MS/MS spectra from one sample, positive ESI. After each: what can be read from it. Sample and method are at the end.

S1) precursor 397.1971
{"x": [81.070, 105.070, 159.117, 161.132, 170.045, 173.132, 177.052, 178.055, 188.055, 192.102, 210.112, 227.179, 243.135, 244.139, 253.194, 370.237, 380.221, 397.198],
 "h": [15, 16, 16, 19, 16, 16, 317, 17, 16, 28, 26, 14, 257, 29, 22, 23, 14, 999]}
Likely formula C22H30O5 ([M+Na]+, ion C22H30NaO5+). tR 5.6 min.

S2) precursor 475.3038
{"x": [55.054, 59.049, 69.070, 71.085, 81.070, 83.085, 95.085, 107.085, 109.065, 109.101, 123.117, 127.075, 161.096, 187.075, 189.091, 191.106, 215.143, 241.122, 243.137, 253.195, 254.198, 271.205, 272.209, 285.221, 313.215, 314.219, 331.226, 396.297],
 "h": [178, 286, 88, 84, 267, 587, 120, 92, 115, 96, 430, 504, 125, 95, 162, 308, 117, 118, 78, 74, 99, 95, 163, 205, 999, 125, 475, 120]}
Likely formula C28H42O6 ([M+H]+, ion C28H43O6+). tR 5.6 min.

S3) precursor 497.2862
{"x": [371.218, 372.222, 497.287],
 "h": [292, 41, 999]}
Likely formula C28H42O6 ([M+Na]+, ion C28H42NaO6+). tR 5.6 min.

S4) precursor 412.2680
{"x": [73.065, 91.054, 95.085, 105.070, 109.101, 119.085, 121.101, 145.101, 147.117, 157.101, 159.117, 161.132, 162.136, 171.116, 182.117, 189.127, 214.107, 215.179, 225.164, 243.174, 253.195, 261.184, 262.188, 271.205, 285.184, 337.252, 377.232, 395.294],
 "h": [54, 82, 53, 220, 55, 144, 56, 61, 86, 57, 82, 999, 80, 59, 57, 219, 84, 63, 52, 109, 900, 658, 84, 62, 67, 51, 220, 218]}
Neutral losses: H2O + NH3 to 377.232. Tentative composition C22H38NO6+. A better scan would help confirm this. tR 5.6 min.

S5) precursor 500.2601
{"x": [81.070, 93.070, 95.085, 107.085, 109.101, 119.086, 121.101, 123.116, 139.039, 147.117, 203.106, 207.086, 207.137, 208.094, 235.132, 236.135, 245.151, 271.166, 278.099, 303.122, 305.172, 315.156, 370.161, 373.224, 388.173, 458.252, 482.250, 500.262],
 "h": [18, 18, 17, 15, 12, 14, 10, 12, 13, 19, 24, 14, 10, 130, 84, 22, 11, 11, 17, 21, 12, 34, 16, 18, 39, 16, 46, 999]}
Neutral losses: H2O to 482.250. Tentative composition C26H39NNaO7+. tR 5.6 min.

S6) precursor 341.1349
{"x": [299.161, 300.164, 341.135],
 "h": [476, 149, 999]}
Ion formula C18H22NaO5+; adduct and structure open. This ion alone may not settle the call. tR 5.6 min.

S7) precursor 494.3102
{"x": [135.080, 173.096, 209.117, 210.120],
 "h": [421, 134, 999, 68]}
Likely CCCCOCCOCC(O)COc1ccc(C(C)(C)c2ccc(OCC(O)CO)cc2)cc1 (C27H40O7, [M+NH4]+). Likely class: Benzene and substituted derivatives. tR 5.7 min.
Possible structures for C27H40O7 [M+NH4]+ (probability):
- CCCCOCCOCC(O)COc1ccc(C(C)(C)c2ccc(OCC(O)CO)cc2)cc1 0.78
- other 0.22

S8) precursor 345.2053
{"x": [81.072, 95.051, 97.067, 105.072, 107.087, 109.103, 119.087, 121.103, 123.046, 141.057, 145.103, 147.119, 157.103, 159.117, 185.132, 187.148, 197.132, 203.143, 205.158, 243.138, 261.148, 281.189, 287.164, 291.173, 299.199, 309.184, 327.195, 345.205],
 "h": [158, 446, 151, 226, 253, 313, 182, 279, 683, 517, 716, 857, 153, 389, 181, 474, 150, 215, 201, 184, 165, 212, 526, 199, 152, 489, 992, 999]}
Neutral losses: H2O to 327.195, 2 H2O to 309.184, 3 H2O to 291.173, CH2O2 + H2O to 281.189. Ion formula C21H29O4+; adduct and structure open. A better scan would help confirm this. tR 5.7 min.

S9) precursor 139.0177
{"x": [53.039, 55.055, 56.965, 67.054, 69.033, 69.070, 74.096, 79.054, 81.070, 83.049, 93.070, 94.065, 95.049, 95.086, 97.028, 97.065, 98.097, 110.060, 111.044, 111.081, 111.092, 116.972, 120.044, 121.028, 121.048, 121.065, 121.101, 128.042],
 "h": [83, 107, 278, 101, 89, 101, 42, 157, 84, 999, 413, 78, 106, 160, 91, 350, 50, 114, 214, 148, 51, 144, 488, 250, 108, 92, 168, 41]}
Reads as calcium adduct ion (CaC4H7N2O+). A better scan would help confirm this. tR 5.7 min.

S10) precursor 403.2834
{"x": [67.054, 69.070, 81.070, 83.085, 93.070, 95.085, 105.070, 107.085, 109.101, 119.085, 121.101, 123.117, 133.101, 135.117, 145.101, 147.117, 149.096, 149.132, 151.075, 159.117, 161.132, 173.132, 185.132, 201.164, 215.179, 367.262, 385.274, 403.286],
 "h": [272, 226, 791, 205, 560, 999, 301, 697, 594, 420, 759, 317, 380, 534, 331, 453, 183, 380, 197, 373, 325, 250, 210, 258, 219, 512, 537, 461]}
Neutral losses: H2O to 385.274, 2 H2O to 367.262. Tentatively terpestacin, CC1=CCC2(C)C(=O)C(O)=C(C(C)CO)C2CC=C(C)C(O)CCC(C)=CCC1 (C25H38O4, [M+H]+). tR 5.7 min.
Possible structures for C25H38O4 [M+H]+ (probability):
- terpestacin, CC1=CCC2(C)C(=O)C(O)=C(C(C)CO)C2CC=C(C)C(O)CCC(C)=CCC1 0.51
- other 0.49

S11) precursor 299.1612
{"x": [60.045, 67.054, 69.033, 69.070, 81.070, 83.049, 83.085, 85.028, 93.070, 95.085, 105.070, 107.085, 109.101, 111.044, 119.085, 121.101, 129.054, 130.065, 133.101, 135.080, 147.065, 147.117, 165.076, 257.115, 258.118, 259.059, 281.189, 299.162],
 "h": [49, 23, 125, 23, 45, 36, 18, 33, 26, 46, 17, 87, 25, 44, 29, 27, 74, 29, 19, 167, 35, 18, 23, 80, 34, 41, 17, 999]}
Neutral losses: C3H6 to 257.115. Likely formula C17H24O3 ([M+Na]+, ion C17H24NaO3+). tR 5.7 min.

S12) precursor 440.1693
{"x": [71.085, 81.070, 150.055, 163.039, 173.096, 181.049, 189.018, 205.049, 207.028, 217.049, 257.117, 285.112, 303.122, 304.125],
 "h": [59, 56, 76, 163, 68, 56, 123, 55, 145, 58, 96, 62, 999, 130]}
Tentative composition C24H26NO7+. tR 5.7 min.

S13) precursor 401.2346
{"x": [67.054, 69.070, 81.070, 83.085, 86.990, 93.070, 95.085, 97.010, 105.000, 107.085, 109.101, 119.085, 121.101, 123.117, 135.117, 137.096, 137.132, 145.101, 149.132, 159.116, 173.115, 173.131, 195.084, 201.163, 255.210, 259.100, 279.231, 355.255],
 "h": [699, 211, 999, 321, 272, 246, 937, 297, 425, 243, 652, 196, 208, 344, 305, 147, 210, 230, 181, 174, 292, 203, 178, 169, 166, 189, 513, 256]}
By mass alone: 135.117 C10H15+, 123.117 C9H15+, 109.101 C8H13+, 95.085 C7H11+, 93.070 C7H9+, 83.085 C6H11+, 81.070 C6H9+, 67.054 C5H7+. Formula candidates: C21H37O5S+, score 0.63. Top candidate: [M+H]+ of C21H36O5S. tR 5.7 min.

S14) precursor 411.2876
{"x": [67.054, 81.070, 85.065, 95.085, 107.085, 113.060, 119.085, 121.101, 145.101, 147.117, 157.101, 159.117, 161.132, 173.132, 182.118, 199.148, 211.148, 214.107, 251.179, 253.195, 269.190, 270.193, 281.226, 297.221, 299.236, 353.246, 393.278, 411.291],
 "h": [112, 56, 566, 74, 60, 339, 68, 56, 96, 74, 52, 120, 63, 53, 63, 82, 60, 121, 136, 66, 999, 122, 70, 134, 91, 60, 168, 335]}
Neutral losses: H2O to 393.278. Tentative composition C27H39O3+. This ion alone may not settle the call. tR 5.7 min.

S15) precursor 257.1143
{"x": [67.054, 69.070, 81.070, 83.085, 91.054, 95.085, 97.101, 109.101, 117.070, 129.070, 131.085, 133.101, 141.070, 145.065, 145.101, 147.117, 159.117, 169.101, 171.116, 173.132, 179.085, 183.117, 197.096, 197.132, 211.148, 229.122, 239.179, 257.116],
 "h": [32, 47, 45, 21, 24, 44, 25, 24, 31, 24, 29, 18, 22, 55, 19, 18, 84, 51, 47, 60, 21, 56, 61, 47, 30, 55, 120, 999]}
Likely formula C14H18O3 ([M+Na]+, ion C14H18NaO3+). tR 5.7 min.
Possible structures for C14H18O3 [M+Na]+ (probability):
- Stiripentol, CC(C)(C)C(O)C=Cc1ccc2c(c1)OCO2 0.27
- other 0.73

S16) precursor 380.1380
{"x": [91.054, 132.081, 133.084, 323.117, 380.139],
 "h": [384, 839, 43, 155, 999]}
Likely Benzomalvin B, CN1C(=O)c2ccccc2-n2c(nc3ccccc3c2=O)C1=Cc1ccccc1 (C24H17N3O2, [M+H]+). Likely class: Pyrimidodiazepines. tR 5.7 min.
Possible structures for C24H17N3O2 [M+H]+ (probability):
- Benzomalvin B, CN1C(=O)c2ccccc2-n2c(nc3ccccc3c2=O)C1=Cc1ccccc1 0.72
- other 0.28

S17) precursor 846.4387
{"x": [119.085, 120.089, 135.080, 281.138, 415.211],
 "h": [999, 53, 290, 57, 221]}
[2M+NH4]+ of C24H30O6; a weak lead is Dimethyldibenzylidene sorbitol, Cc1ccc(C2OC3COC(c4ccc(C)c(C)c4)OC3C(C(O)CO)O2)cc1C or something close to it. This ion alone may not settle the call. tR 5.8 min.

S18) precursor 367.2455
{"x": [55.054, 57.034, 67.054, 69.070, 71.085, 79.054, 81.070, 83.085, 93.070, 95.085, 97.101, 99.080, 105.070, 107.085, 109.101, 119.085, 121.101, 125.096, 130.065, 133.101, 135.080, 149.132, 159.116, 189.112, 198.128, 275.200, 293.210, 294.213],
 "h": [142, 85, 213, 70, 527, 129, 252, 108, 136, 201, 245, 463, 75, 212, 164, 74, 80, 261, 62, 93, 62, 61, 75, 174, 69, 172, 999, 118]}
Ion formula C21H35O5+; adduct and structure open. tR 5.8 min.

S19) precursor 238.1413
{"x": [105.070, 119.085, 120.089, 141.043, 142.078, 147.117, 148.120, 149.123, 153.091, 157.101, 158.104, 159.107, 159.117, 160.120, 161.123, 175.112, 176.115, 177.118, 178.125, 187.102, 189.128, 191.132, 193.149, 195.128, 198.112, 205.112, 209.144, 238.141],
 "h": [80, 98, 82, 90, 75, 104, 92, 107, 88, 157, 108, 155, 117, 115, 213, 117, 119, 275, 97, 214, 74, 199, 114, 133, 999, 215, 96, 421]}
Unassigned. tR 5.8 min.

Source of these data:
Sample origin: Alternaria
Acquired on: Q Exactive
Extract: ethyl acetate
Method: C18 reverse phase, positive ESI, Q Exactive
Time: 3 weeks
Material: fungal culture extract
Study: Chemical and Genetic Fungal Diversity
